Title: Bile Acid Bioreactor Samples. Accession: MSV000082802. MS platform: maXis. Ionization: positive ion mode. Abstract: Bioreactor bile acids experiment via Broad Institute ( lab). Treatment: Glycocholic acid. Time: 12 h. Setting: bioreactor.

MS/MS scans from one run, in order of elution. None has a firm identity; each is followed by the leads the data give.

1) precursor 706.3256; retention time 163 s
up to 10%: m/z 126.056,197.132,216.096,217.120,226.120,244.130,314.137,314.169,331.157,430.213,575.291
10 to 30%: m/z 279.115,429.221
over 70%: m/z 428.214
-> Likely formula C32H47N7O9S ([M+H]+, ion C32H48N7O9S+). Class: Polypeptides. This scan alone may not settle the call.
Candidates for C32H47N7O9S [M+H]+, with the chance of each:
CSCCC(N)C(=O)NC(Cc1ccccc1)C(=O)N1CCCC1C(=O)N1CCCC1C(=O)NC(CCC(N)=O)C(=O)NC(CO)C(=O)O (in silico) 19%
something else 81%
Peaks:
m/z 126.056 C6H8NO2+
m/z 197.132 C15H17+

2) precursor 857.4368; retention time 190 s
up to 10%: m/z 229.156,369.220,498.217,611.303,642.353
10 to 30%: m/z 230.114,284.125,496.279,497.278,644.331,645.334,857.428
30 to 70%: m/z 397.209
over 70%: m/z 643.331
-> Tentative composition C37H62N9O14+. The selected precursor is its M+1 isotope peak.

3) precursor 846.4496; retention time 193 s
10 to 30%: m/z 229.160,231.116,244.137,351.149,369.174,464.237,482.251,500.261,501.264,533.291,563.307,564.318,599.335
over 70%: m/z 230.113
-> No formula scored well. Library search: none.

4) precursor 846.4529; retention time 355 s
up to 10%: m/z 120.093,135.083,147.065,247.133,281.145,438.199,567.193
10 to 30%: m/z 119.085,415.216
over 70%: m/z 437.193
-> Tentative composition C48H64NO12+. This ion alone may not settle the call.
Peaks:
m/z 119.085 C9H11+
m/z 147.065 C6H11O4+
m/z 247.133 C15H19O3+
m/z 567.193 C30H31O11+

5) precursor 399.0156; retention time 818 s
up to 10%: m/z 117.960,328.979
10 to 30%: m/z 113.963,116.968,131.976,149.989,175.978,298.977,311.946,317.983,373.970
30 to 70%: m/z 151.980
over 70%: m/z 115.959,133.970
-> Likely inorganic or metal-containing ion.
